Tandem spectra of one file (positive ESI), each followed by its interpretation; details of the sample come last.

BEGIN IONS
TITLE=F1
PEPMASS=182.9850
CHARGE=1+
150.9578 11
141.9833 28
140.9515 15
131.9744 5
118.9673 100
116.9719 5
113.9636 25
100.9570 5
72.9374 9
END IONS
Reads as inorganic or metal-containing ion. Elutes at 5.5 min.

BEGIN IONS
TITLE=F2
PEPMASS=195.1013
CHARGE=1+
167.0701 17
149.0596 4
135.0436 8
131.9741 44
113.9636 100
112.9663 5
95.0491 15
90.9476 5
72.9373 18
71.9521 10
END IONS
Likely formula C11H14O3 ([M+H]+, ion C11H15O3+). Some main peaks are unassigned, so the spectrum may be mixed. Elutes at 5.5 min.

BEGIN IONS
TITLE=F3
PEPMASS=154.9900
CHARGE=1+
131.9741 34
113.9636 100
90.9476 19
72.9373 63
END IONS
Reads as inorganic or metal-containing ion. Elutes at 5.5 min.

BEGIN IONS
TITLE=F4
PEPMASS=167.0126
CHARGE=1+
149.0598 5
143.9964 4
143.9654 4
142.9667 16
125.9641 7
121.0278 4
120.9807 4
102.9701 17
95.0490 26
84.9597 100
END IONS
Reads as inorganic or metal-containing ion. Elutes at 5.6 min.

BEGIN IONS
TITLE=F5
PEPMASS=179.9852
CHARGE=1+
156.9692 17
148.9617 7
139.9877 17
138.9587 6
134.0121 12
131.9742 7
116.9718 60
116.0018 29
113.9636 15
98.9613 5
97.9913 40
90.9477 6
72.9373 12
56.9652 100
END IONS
Reads as inorganic or metal-containing ion. Elutes at 5.7 min.

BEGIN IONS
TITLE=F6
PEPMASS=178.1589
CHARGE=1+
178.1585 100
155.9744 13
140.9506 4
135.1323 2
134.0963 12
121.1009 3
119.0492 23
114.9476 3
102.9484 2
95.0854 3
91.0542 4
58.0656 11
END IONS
Best ion formula, uncertain: C12H20N+. Elutes at 5.7 min.

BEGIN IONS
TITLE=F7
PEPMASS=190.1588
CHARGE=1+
190.1582 100 C13H20N+ precursor
180.0550 3
174.1278 4 C12H16N+ loss of CH4
162.0558 4
149.0234 22
148.1120 15 C10H14N+ loss of C3H6
147.1167 4 C11H15+ loss of C2H5N
139.1097 3
119.0852 6 C9H11+ loss of C4H9N
107.0854 6 C8H11+ loss of C5H9N
105.0700 3 C8H9+ loss of C5H11N
95.0855 14 C7H11+ loss of C6H9N
81.0702 4 C6H9+
END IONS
Composition C13H20N+; not identified further. Elutes at 5.7 min.

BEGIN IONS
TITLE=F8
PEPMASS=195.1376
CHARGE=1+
195.1380 12 C12H19O2+ precursor
177.1271 24 C12H17O+ loss of H2O
159.1167 10 C12H15+ loss of 2 H2O
149.1324 11 C11H17+ loss of CH2O2
135.1166 85 C10H15+ loss of C2H4O2
135.0438 11
133.1011 9 C10H13+ loss of C2H6O2
131.9741 42
113.9636 100
107.0854 16 C8H11+ loss of C4H8O2
95.0854 14 C7H11+
93.0698 23 C7H9+
81.0699 43 C6H9+
72.9373 18
END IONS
Likely formula C12H18O2 ([M+H]+, ion C12H19O2+). Elutes at 5.7 min.

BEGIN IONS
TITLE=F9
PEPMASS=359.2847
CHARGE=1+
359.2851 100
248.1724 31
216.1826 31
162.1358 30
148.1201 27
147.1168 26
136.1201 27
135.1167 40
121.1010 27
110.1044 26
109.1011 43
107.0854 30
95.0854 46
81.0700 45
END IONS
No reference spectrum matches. Formula: undetermined. By mass alone: 147.1168 C11H15+, 135.1167 C10H15+, 121.1010 C9H13+, 109.1011 C8H13+, 107.0854 C8H11+, 95.0854 C7H11+, 81.0700 C6H9+. Elutes at 5.8 min.

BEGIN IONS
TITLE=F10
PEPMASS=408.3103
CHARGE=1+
373.2765 33
356.2660 13
355.2623 100 C24H35O2+ loss of 2 H2O + NH3
337.2538 32
301.6705 7
165.9289 7
159.1169 11 C12H15+
140.1619 7
133.1017 7 C10H13+
118.0907 7
108.8865 7
107.0855 8 C8H11+
103.9982 6
97.8545 6
END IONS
Likely 7alpha-hydroxy-3-oxo-5beta-cholan-24-oate, CC(CCC(=O)O)C1CCC2C3C(O)CC4CC(=O)CCC4(C)C3CCC12C or a close isomer (C24H38O4, [M+NH4]+). Elutes at 5.8 min.
Ranked candidates for C24H38O4 [M+NH4]+: 12alpha-hydroxy-3-oxo-5beta-cholan-24-oate, CC(CCC(=O)O)C1CCC2C3CCC4CC(=O)CCC4(C)C3CC(O)C12C: 0.28; 7alpha-hydroxy-3-oxo-5beta-cholan-24-oate, CC(CCC(=O)O)C1CCC2C3C(O)CC4CC(=O)CCC4(C)C3CCC12C: 0.21; CC(CCC(=O)O)C1CCC2C3CC(=O)C4CC(O)CCC4(C)C3CCC12C: 0.03; none of these: 0.48

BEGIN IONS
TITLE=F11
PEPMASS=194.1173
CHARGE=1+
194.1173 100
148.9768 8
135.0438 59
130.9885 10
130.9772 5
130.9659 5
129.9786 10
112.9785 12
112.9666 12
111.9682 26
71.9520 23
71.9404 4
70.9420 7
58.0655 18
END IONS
Likely formula C11H16NO2 ([M]+, ion C11H16NO2+). Elutes at 5.8 min.

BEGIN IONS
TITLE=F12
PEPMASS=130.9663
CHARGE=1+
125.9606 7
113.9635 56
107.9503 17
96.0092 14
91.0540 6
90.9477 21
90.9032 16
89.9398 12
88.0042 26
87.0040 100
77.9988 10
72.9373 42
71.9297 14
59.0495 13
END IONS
Reads as inorganic or metal-containing ion. Elutes at 5.8 min.

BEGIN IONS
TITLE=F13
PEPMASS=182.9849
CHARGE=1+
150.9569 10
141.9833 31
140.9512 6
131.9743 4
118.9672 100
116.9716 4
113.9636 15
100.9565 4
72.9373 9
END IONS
Reads as inorganic or metal-containing ion. Elutes at 5.9 min.

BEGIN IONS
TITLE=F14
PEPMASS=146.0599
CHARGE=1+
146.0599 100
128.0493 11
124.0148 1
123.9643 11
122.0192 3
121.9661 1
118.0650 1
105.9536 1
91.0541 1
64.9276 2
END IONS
Composition C9H8NO+; not identified further. Elutes at 5.9 min.

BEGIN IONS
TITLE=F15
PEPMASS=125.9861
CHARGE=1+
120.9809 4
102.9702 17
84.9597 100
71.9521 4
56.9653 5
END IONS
Probably not a sample metabolite as such: calcium adduct ion, CaC3H4NO2+. Elutes at 5.9 min.

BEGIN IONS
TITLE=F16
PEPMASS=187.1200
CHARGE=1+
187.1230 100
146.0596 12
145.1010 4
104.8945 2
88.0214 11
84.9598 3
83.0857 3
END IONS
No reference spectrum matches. Formula: undetermined. By mass alone: 83.0857 C6H11+. Elutes at 5.9 min.

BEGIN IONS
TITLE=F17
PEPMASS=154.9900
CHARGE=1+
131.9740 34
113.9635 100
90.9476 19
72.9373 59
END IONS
Reads as inorganic or metal-containing ion. Elutes at 6.0 min.

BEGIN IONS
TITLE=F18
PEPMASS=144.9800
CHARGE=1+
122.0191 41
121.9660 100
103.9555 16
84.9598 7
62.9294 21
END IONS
Reads as inorganic or metal-containing ion. Elutes at 6.0 min.

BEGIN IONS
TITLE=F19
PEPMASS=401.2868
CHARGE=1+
401.2869 100 C20H42NaO6+ precursor
309.2384 2
145.0608 2
115.0364 37 C3H8NaO3+
END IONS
Likely formula C20H42O6 ([M+Na]+, ion C20H42NaO6+). This scan alone may not settle the call. Elutes at 6.1 min.

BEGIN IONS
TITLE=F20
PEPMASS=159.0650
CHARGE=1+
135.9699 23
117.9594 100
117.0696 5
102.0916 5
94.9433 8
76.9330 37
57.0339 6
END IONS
Reads as inorganic or metal-containing ion. Elutes at 6.1 min.

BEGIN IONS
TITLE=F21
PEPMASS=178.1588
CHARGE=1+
178.1587 100 C12H20N+ precursor
172.7999 2
155.9755 11
142.9675 2
135.1006 3
134.0967 14 C9H12N+ loss of C3H8
121.1014 8 C9H13+ loss of C3H7N
119.0490 17
107.0856 3 C8H11+ loss of C4H9N
102.9483 3
95.0858 8 C7H11+ loss of C5H9N
91.0544 4 C7H7+ loss of C5H13N
75.0398 2
58.0657 2 C3H8N+
END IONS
Best ion formula, uncertain: C12H20N+. Elutes at 6.1 min.

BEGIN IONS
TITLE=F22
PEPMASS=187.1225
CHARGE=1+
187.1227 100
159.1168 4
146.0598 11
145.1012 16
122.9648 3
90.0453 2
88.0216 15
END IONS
Composition C12H15N2+; not identified further. This scan alone may not settle the call. Elutes at 6.1 min.

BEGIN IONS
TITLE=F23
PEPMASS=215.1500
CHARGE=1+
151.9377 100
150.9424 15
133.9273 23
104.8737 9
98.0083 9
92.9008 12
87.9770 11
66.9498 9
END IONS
Reads as inorganic or metal-containing ion. Elutes at 6.1 min.

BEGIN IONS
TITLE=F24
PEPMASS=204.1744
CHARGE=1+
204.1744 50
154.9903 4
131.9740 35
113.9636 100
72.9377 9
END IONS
Composition C14H22N+; not identified further. This ion alone may not settle the call. Some main peaks are unassigned, so the spectrum may be mixed. Elutes at 6.1 min.

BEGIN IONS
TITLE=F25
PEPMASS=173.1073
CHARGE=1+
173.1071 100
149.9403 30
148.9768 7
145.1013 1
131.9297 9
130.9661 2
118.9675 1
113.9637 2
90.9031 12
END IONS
Reads as inorganic or metal-containing ion. Elutes at 6.2 min.

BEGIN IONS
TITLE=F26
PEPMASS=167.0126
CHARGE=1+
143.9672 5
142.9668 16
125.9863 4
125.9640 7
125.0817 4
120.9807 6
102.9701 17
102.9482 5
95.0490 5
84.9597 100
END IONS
Reads as inorganic or metal-containing ion. Elutes at 6.2 min.

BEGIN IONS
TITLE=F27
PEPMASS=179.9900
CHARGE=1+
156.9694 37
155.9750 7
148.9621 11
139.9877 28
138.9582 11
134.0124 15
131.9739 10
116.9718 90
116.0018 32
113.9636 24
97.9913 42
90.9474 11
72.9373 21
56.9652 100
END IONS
Reads as inorganic or metal-containing ion. Elutes at 6.2 min.

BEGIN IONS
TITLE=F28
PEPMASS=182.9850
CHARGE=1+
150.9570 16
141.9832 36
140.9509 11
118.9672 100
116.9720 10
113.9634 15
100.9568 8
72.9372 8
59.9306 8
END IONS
Reads as inorganic or metal-containing ion. Elutes at 6.3 min.

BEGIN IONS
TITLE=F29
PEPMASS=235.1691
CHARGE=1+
235.1679 100 C15H23O2+ precursor
180.1088 2
179.1063 32 C11H15O2+ (piece *c1cc(C=O)cc(C(C)(C)C)c1O)
176.1422 2
95.0851 2 C7H11+
82.9588 2
57.0703 21 C4H9+ (piece *C(C)(C)C)
53.0188 2
51.0382 1
END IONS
Likely 3,5-Ditert-butyl-4-hydroxybenzaldehyde, CC(C)(C)c1cc(C=O)cc(C(C)(C)C)c1O (C15H22O2, [M+H]+). Elutes at 6.3 min.
Ranked candidates for C15H22O2 [M+H]+: 3,5-Ditert-butyl-4-hydroxybenzaldehyde, CC(C)(C)c1cc(C=O)cc(C(C)(C)C)c1O: 0.87; 3,5-Di-tert-butylsalicylaldehyde, CC(C)(C)c1cc(C=O)c(O)c(C(C)(C)C)c1: 0.06; none of these: 0.07

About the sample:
Organism or sample type: Rattus
Instrument: Q Exactive
Preparation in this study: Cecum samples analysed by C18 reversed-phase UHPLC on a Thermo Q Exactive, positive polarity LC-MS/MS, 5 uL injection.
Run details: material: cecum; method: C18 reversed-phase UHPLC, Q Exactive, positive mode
Project: SEED - Rat Cecum
